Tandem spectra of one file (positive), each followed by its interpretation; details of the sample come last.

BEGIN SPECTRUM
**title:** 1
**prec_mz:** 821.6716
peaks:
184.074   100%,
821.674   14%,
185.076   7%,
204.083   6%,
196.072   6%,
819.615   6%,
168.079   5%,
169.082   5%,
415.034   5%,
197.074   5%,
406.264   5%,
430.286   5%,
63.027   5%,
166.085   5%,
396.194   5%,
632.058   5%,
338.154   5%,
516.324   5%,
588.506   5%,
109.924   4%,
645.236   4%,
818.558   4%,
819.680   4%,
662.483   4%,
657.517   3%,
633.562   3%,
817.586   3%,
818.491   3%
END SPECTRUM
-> Ion formula probably C45H94N2O8P+. Estimated probability 0.74. Eluted at 9.5 min.
Peak assignments: m/z 821.674 C45H94N2O8P+ precursor; m/z 169.082 C4H13N2O5+; m/z 168.079 C5H15NO3P+; m/z 166.085 C9H12NO2+

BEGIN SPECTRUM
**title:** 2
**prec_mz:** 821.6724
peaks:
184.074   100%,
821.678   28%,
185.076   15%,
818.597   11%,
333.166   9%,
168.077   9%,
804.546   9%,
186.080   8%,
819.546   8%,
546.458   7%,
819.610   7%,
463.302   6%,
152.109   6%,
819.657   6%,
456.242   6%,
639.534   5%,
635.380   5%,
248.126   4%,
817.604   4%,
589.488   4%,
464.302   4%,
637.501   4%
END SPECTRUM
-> Ion C45H94N2O8P+, likely [M+NH4]+ of C45H90NO8P; structure open. Estimated probability 0.76. Eluted at 9.6 min.
Peak assignments: m/z 821.678 C45H94N2O8P+ precursor; m/z 639.534 C35H76O7P+

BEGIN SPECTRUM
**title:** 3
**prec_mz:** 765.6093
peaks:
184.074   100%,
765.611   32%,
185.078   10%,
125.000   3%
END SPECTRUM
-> Tentatively the lipid PC 33:0 (C41H82NO8P, [M+NH4]+). Estimated probability 0.67. Eluted at 9.6 min.

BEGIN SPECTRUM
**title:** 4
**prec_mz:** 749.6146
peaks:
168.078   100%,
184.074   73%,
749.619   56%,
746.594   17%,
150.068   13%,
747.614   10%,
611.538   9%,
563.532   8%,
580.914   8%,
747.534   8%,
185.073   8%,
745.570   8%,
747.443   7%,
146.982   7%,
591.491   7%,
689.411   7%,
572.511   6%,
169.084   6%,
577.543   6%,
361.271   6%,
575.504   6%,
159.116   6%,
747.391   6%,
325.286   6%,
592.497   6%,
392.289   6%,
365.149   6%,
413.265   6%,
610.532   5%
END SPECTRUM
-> Likely the lipid PC O-33:1 (C41H82NO7P, [M+NH4]+). Estimated probability 0.74. Eluted at 9.7 min.
Peak assignments: m/z 749.619 C41H86N2O7P+ precursor; m/z 577.543 C33H74N2O3P+; m/z 563.532 C32H72N2O3P+; m/z 413.265 C19H42O7P+; m/z 325.286 C19H37N2O2+; m/z 168.078 C5H15NO3P+; m/z 159.116 C12H15+

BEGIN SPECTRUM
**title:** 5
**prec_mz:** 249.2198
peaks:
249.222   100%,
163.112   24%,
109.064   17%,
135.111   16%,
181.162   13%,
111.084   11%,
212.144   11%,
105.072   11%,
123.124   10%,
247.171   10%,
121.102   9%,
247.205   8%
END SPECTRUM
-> Ion formula probably C15H30NaO+. Another ion of the same compound would help confirm this. Eluted at 9.7 min.

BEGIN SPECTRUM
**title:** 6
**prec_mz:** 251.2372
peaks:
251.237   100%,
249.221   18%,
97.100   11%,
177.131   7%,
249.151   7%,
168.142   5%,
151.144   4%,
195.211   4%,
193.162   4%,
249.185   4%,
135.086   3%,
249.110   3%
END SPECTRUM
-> Ion formula probably C17H31O+. Eluted at 9.7 min.

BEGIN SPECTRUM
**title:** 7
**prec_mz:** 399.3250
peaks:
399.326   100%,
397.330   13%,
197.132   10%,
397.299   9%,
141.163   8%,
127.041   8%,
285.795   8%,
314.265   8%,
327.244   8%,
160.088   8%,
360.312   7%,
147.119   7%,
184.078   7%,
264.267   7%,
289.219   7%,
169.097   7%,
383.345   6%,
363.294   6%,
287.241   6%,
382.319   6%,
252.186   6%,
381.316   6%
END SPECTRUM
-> Composition C27H43O2+; not identified further. A better scan would help confirm this. Eluted at 9.9 min.

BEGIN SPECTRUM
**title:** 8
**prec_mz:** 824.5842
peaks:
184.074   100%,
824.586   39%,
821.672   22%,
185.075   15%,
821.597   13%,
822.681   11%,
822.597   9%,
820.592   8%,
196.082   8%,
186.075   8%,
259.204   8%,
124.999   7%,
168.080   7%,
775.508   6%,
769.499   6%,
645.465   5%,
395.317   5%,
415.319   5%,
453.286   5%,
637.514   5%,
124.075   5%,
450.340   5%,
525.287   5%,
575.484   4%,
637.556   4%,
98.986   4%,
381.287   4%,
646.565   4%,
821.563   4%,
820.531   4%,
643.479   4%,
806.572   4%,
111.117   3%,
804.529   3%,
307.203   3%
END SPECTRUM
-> Tentatively the lipid PC 38:5;O (C46H82NO9P, [M+H]+). Estimated probability 0.57. Eluted at 9.9 min.
Peak assignments: m/z 824.586 C46H83NO9P+ precursor; m/z 645.465 C39H66O5P+; m/z 415.319 C27H43O3+; m/z 395.317 C24H43O4+; m/z 196.082 C6H14NO6+; m/z 186.075 C8H12NO4+; m/z 124.999 C2H6O4P+

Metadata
Organism: Tunicata
Instrument: Bruker Maxis qTOF
Preparation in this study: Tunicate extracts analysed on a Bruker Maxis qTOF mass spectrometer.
Material: tunicate extract
Setting: South Africa marine collection
Method: Bruker Maxis qTOF
Project: South African Tunicate Collection
MassIVE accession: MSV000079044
